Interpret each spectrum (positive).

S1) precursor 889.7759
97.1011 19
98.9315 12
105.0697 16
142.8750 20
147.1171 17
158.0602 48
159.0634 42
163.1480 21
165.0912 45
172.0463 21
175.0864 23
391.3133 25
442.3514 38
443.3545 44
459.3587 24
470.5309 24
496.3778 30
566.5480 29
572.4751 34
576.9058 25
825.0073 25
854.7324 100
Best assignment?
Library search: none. No confident formula. Low-mass fragments fit 163.1480 C12H19+, 147.1171 C11H15+, 105.0697 C8H9+, 97.1011 C7H13+. Elutes at 10.1 min. CE 35.

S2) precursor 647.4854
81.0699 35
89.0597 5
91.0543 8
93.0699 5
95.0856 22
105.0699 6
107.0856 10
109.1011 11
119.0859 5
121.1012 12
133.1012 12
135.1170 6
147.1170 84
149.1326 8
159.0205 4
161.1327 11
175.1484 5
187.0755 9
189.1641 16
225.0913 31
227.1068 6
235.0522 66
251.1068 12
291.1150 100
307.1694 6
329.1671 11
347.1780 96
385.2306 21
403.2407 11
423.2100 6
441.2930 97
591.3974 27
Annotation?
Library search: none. No confident formula. Low-mass fragments fit 161.1327 C12H17+, 149.1326 C11H17+, 147.1170 C11H15+, 135.1170 C10H15+, 121.1012 C9H13+, 119.0859 C9H11+, 109.1011 C8H13+, 107.0856 C8H11+, 105.0699 C8H9+, 95.0856 C7H11+, 93.0699 C7H9+, 91.0543 C7H7+, 81.0699 C6H9+. The spectrum may be mixed. Elutes at 10.1 min. CE 35.

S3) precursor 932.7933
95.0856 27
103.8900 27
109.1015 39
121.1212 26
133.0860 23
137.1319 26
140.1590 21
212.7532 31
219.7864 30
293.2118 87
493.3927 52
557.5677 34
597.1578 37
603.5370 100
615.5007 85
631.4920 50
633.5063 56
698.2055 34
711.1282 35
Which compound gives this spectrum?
Ion formula C57H106NO8+; adduct and structure open. A better scan would help confirm this. Elutes at 10.1 min. CE 35.
Peaks:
  m/z 95.0856 C7H11+
  m/z 109.1015 C8H13+
  m/z 137.1319 C10H17+
  m/z 293.2118 C18H29O3+
  m/z 493.3927 C33H51NO2+•
  m/z 557.5677 C39H73O+
  m/z 603.5370 C39H71O4+
  m/z 615.5007 C39H67O5+
  m/z 631.4920 C39H67O6+

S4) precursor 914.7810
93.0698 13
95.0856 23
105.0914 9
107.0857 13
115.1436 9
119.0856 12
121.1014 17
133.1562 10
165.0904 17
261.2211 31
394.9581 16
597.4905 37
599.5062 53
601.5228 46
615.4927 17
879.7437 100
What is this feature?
Likely formula C57H100O7 ([M+NH4]+, ion C57H104NO7+). Class: Glycerolipids. A better scan would help confirm this. Elutes at 10.1 min. CE 35.
Peaks:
  m/z 93.0698 C7H9+
  m/z 95.0856 C7H11+
  m/z 105.0914 C5H13O2+
  m/z 107.0857 C8H11+
  m/z 119.0856 C9H11+
  m/z 121.1014 C9H13+
  m/z 165.0904 C10H13O2+
  m/z 261.2211 C18H29O+
  m/z 597.4905 C39H65O4+
  m/z 599.5062 C39H67O4+
  m/z 879.7437 C57H99O6+ (loss of H2O + NH3)

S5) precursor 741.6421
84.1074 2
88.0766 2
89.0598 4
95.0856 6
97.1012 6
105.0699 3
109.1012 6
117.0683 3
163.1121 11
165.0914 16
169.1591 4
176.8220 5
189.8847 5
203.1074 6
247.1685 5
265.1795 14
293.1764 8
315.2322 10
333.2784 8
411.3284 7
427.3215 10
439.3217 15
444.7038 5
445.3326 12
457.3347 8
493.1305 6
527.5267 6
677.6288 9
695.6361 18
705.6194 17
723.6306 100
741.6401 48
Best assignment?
Ion formula probably C48H85O5+. Elutes at 10.1 min. CE 35.
Peaks:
  m/z 95.0856 C7H11+
  m/z 97.1012 C7H13+
  m/z 109.1012 C8H13+
  m/z 163.1121 C11H15O+
  m/z 165.0914 C10H13O2+
  m/z 169.1591 C11H21O+
  m/z 203.1074 C13H15O2+
  m/z 247.1685 C16H23O2+
  m/z 265.1795 C16H25O3+
  m/z 315.2322 C21H31O2+
  m/z 333.2784 C22H37O2+
  m/z 427.3215 C28H43O3+
  m/z 445.3326 C28H45O4+
  m/z 695.6361 C47H83O3+ (loss of CH2O2)
  m/z 705.6194 C48H81O3+ (loss of 2 H2O)
  m/z 723.6306 C48H83O4+ (loss of H2O)
  m/z 741.6401 C48H85O5+ precursor

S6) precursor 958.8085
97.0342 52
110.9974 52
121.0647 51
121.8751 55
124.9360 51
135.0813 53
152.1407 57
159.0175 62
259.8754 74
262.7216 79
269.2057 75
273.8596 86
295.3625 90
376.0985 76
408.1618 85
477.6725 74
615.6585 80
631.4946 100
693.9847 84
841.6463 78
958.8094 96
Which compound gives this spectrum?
Ion formula probably C59H108NO8+. A better scan would help confirm this. Some main peaks are unassigned, so the spectrum may be mixed. Elutes at 10.2 min. CE 35.

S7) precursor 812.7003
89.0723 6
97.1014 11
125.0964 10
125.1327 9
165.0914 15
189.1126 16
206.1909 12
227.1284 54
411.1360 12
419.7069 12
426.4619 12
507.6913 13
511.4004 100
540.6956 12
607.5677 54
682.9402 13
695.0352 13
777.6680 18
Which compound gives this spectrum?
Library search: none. No confident formula. Low-mass fragments fit 165.0914 C10H13O2+, 125.1327 C9H17+, 125.0964 C8H13O+, 97.1014 C7H13+. Elutes at 10.2 min. CE 35.

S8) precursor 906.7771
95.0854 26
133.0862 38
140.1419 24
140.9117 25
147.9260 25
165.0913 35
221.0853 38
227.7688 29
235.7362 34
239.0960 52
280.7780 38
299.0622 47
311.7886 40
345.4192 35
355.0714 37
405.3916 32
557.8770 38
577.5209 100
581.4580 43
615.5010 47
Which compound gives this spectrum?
Ion formula probably C55H104NO8+. A better scan would help confirm this. Elutes at 10.2 min. CE 35.

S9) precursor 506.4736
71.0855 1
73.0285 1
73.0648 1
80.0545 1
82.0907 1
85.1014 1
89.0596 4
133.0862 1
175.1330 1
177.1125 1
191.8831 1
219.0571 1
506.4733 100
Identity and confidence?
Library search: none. No confident formula. Low-mass fragments fit 89.0596 C4H9O2+, 85.1014 C6H13+, 73.0648 C4H9O+, 73.0285 C3H5O2+, 71.0855 C5H11+. Commonly read as 89.0596 (polyethylene glycol unit), though other structures fit. Elutes at 10.2 min. CE 35.

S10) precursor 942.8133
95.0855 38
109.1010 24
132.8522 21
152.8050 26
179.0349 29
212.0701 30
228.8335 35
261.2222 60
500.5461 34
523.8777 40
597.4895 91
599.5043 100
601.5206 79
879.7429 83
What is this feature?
Ion formula probably C59H108NO7+. A better scan would help confirm this. Elutes at 10.2 min. CE 35.
Peaks:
  m/z 95.0855 C7H11+
  m/z 109.1010 C8H13+
  m/z 179.0349 C9H7O4+
  m/z 212.0701 C13H10NO2+
  m/z 261.2222 C18H29O+
  m/z 597.4895 C39H65O4+
  m/z 599.5043 C39H67O4+
  m/z 601.5206 C39H69O4+
  m/z 879.7429 C57H99O6+ (loss of C2H9NO)

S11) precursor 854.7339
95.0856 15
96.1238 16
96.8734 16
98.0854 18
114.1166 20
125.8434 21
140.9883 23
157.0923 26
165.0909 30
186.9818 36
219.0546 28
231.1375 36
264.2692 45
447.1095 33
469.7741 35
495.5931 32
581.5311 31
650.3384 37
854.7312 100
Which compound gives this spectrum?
Ion formula probably C55H97O6+. The selected precursor is its M+1 isotope peak. Elutes at 10.2 min. CE 35.

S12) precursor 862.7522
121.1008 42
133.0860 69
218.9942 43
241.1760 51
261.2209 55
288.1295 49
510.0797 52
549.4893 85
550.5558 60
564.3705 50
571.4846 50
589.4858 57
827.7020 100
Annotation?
Ion formula C53H100NO7+; adduct and structure open. A better scan would help confirm this. Elutes at 10.2 min. CE 35.

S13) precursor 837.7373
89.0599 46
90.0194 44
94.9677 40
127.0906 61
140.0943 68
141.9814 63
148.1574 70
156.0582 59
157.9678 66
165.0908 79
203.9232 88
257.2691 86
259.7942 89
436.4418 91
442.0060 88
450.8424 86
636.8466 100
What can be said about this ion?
Ion formula probably C55H97O5+. A better scan would help confirm this. Some main peaks are unassigned, so the spectrum may be mixed. Elutes at 10.2 min. CE 35.

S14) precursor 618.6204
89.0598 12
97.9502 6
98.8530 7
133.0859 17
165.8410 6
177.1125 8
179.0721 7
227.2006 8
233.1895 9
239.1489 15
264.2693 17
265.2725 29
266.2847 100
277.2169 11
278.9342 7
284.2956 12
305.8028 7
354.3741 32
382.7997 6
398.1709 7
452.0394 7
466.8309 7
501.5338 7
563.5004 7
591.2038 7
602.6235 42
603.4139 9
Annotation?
Ion formula probably C41H80NO2+. Elutes at 10.2 min. CE 35.
Peaks:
  m/z 227.2006 C14H27O2+
  m/z 233.1895 C16H25O+
  m/z 264.2693 C18H34N+
  m/z 266.2847 C18H36N+
  m/z 277.2169 C18H29O2+
  m/z 284.2956 C18H38NO+
  m/z 354.3741 C23H48NO+

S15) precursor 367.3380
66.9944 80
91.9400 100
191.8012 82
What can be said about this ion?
Ion formula probably C27H43+. A better scan would help confirm this. Some main peaks are unassigned, so the spectrum may be mixed. Elutes at 10.2 min. CE 35.

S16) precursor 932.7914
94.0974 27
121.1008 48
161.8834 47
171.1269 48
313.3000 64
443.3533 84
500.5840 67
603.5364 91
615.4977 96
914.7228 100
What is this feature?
Ion formula C57H106NO8+; adduct and structure open. A better scan would help confirm this. Elutes at 10.2 min. CE 35.

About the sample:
Sample origin: Homo sapiens
Instrument: Obitrap ID-X Tribrid
Clinical group: deceased body donor
Material: tibial bone
Time: 219 days post-mortem
Method: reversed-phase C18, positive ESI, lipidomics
Decomposition stage: Skeletonised
Title: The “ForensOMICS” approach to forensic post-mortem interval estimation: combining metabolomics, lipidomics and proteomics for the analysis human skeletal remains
